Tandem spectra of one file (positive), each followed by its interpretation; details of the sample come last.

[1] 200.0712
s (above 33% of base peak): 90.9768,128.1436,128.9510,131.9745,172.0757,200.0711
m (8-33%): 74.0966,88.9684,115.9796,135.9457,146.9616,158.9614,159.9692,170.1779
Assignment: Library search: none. Formula: undetermined. Losses from the precursor: CO to 172.0757. Retention 5.3 min.

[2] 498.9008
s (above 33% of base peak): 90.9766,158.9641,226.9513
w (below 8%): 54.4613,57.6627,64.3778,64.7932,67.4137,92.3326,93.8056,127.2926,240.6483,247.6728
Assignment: Likely salt cluster ion: C7H3O10F6Na6+. Confidence 0.96. Retention 5.4 min.

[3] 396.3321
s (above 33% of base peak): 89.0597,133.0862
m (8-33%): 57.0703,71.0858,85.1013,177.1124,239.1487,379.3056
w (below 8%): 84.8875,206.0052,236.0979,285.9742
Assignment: [M+NH4]+ of C20H42O6; a weak lead is 2-[2-[2-[2-(2-decoxyethoxy)ethoxy]ethoxy]ethoxy]ethanol, CCCCCCCCCCOCCOCCOCCOCCOCCO or something close to it. Likely class: Organooxygen compounds. Confidence 0.51. Retention 5.4 min.
Peak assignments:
- 379.3056 = C20H43O6+ loss of NH3
- 239.1487 = C10H23O6+
- 177.1124 = C8H17O4+
- 133.0862 = C6H13O3+
- 89.0597 = C4H9O2+
- 85.1013 = C6H13+
- 71.0858 = C5H11+
- 57.0703 = C4H9+
Possible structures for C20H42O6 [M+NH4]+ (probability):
- 2-[2-[2-[2-(2-decoxyethoxy)ethoxy]ethoxy]ethoxy]ethanol, CCCCCCCCCCOCCOCCOCCOCCOCCO: 0.51
- CCCCC(C)CCCCOCCOCCOCCOCCOCCO: 0.06
- CCCCCCC(C)CCOCCOCCOCCOCCOCCO: 0.05
- CC(C)CCCCCCCOCCOCCOCCOCCOCCO: 0.04
- CCCCCC(C)CCCOCCOCCOCCOCCOCCO: 0.04
- none of these: 0.30

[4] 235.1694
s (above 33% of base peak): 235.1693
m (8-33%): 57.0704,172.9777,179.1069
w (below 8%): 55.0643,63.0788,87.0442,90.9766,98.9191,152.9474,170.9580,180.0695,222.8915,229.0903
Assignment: [M+H]+ of C15H22O2, probably 3,5-Ditert-butyl-4-hydroxybenzaldehyde, CC(C)(C)c1cc(C=O)cc(C(C)(C)C)c1O. Retention 5.4 min.

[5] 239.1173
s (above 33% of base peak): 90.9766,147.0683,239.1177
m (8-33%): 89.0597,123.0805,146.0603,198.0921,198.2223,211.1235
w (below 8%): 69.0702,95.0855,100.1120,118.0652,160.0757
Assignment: Tentative composition C15H15N2O+. A better scan would help confirm this. Retention 5.4 min.

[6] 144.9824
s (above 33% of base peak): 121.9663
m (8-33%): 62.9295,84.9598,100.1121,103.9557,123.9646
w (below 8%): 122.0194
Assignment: Likely inorganic or metal-containing ion. Confidence 0.80. Retention 5.5 min.

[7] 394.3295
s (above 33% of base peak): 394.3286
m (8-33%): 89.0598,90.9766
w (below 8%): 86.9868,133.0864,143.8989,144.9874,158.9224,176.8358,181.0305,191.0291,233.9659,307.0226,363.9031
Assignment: Composition C22H45NNaO3+; not identified further. This ion alone may not settle the call. Retention 5.5 min.

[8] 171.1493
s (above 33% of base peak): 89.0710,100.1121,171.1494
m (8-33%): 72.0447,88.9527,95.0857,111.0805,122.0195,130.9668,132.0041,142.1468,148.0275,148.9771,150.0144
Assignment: Likely formula C9H18N2O ([M+H]+, ion C9H19N2O+). Confidence 0.83. Retention 5.5 min.
Peak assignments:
- 171.1494 = C9H19N2O+ precursor
- 111.0805 = C7H11O+ loss of C2H8N2
- 100.1121 = C6H14N+ loss of C3H5NO
- 95.0857 = C7H11+ loss of C2H8N2O
- 89.0710 = C3H9N2O+ loss of C6H10
- 72.0447 = C3H6NO+ loss of C6H13N

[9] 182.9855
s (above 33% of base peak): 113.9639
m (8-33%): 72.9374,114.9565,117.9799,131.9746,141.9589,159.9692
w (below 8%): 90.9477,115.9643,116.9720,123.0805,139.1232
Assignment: Likely inorganic or metal-containing ion. Confidence 0.80. Retention 5.5 min.

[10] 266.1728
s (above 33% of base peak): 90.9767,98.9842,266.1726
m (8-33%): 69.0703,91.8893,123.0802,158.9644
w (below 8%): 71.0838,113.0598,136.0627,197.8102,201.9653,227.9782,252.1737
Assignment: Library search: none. Formula: undetermined. By mass alone: 113.0598 C6H9O2+, 69.0703 C5H9+. Retention 5.5 min.

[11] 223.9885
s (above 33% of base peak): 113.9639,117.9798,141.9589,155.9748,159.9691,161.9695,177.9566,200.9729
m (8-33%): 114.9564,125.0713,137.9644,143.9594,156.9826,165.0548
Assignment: Likely inorganic or metal-containing ion. Confidence 0.80. Retention 5.6 min.

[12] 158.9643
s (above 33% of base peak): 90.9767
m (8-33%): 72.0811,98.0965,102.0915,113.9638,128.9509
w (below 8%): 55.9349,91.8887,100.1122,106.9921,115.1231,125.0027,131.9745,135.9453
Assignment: Likely inorganic or metal-containing ion. A better scan would help confirm this. Confidence 0.78. Retention 5.6 min.

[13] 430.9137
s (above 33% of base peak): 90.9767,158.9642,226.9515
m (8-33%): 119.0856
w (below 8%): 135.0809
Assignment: Likely salt cluster ion: C6H6O12Na7+. Confidence 0.84. Retention 5.6 min.

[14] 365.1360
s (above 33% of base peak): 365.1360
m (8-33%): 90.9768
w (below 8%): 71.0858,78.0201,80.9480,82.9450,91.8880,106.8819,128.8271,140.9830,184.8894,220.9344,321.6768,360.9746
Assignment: Tentative composition C20H22NaO5+. A better scan would help confirm this. Retention 5.6 min.

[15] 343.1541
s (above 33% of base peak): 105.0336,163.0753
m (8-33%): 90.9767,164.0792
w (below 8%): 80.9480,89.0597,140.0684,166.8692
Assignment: Tentatively Di(propylene glycol) dibenzoate, CC(COCC(C)OC(=O)c1ccccc1)OC(=O)c1ccccc1 (C20H22O5, [M+H]+). Likely class: Benzene and substituted derivatives. Confidence 0.60. Retention 5.6 min.
Peak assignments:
- 163.0753 = C10H11O2+
- 105.0336 = C7H5O+
Possible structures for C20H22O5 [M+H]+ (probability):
- Di(propylene glycol) dibenzoate, CC(COCC(C)OC(=O)c1ccccc1)OC(=O)c1ccccc1: 0.60
- 2-(2-benzoyloxypropoxy)propyl benzoate, CC(COC(=O)c1ccccc1)OCC(C)OC(=O)c1ccccc1: 0.11
- 3-(3-benzoyloxypropoxy)propyl benzoate, O=C(OCCCOCCCOC(=O)c1ccccc1)c1ccccc1: 0.10
- 2-(1-benzoyloxypropan-2-yloxy)propyl benzoate, CC(COC(=O)c1ccccc1)OC(C)COC(=O)c1ccccc1: 0.09
- none of these: 0.10

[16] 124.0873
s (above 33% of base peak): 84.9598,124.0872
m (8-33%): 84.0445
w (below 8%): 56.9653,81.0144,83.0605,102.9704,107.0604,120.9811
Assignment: Tentative composition C6H10N3+. This spectrum alone may not be enough to confirm it. Retention 5.6 min.

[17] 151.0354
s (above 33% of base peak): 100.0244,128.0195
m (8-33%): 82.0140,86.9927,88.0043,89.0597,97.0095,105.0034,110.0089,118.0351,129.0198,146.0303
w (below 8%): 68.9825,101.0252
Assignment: Likely magnesium adduct ion: MgC5H7N2O2+. Confidence 0.79. Retention 5.6 min.

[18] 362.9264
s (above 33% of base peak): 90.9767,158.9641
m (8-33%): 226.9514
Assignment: Likely salt cluster ion: C5H5O10Na6+. Confidence 0.94. Retention 5.6 min.

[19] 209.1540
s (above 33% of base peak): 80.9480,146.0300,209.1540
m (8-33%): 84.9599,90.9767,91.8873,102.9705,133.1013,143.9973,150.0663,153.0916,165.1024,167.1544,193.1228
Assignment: Tentative composition C13H21O2+. A better scan would help confirm this. Some main peaks are unassigned, so the spectrum may be mixed. Retention 5.7 min.

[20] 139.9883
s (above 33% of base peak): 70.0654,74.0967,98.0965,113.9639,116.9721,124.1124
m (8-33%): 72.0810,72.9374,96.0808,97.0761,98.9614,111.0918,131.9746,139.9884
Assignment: Likely inorganic or metal-containing ion. A better scan would help confirm this. Confidence 0.78. Retention 5.7 min.

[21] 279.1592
s (above 33% of base peak): 149.0235
m (8-33%): 57.0704,80.9480,150.0269
w (below 8%): 90.9766
Assignment: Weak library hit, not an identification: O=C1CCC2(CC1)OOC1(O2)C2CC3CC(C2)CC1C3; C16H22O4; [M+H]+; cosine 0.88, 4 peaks. Candidate ion formulas, none certain: C16H23O4+ 0.63. If right, neutral C16H22O4, [M+H]+. Under C16H23O4+: fragments: 149.0235 C8H5O3+, 57.0704 C4H9+. Retention 5.7 min.

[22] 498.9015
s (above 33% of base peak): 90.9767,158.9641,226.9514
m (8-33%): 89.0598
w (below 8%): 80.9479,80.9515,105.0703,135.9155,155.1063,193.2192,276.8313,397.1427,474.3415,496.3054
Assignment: Likely salt cluster ion: C7H3O10F6Na6+. Confidence 0.96. Retention 5.8 min.

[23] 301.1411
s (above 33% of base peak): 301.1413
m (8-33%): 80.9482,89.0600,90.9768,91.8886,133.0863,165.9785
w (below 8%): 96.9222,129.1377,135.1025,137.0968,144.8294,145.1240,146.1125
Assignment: Tentative composition C16H22NaO4+. A better scan would help confirm this. Retention 5.8 min.

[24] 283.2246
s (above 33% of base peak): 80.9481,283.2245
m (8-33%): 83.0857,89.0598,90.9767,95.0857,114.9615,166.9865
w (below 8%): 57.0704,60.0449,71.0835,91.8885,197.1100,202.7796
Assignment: Likely inorganic or metal-containing ion. A better scan would help confirm this. Confidence 0.78. Retention 5.8 min.

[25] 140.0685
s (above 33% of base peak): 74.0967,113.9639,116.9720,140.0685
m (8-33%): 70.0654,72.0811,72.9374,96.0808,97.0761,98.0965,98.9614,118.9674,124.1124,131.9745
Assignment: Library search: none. Formula: undetermined. By mass alone: 72.0811 C4H10N+, 70.0654 C4H8N+. Possible markers: 70.0654 (proline immonium). Retention 5.8 min.

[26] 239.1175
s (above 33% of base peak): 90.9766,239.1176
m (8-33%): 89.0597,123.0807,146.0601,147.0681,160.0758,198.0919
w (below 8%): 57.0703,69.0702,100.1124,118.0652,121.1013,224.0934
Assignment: Likely formula C15H14N2O ([M+H]+, ion C15H15N2O+). A better scan would help confirm this. Confidence 0.71. Retention 5.8 min.
Peak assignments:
- 239.1176 = C15H15N2O+ precursor
- 198.0919 = C13H12NO+ loss of C2H3N
- 160.0758 = C10H10NO+ loss of C5H5N
- 147.0681 = C9H9NO+•
- 146.0601 = C9H8NO+ loss of C6H7N
- 123.0807 = C8H11O+
- 118.0652 = C8H8N+
- 69.0702 = C5H9+
- 57.0703 = C4H9+

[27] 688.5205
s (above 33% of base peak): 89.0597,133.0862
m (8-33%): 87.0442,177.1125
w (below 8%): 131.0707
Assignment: Likely formula C34H70O12 ([M+NH4]+, ion C34H74NO12+). Likely class: Organooxygen compounds. Confidence 0.86. Retention 5.8 min.
Peak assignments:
- 177.1125 = C8H17O4+
- 133.0862 = C6H13O3+
- 131.0707 = C6H11O3+
- 89.0597 = C4H9O2+
- 87.0442 = C4H7O2+
Possible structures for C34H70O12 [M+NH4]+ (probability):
- CCCCCCCCCCCCOCCOCCOCCOCCOCCOCCOCCOCCOCCOCCOCCO: 0.36
- CCCCCCCCCCC(C)OCCOCCOCCOCCOCCOCCOCCOCCOCCOCCOCCO (in silico): 0.04
- none of these: 0.60

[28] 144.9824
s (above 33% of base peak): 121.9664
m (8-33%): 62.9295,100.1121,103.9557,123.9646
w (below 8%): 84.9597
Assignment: Likely inorganic or metal-containing ion. Confidence 0.80. Retention 5.8 min.

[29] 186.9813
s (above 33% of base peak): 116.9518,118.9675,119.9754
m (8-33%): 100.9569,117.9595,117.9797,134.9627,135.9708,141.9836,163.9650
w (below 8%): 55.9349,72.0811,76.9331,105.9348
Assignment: Likely inorganic or metal-containing ion. Confidence 0.80. Retention 5.9 min.

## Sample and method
This injection: blank or medium control
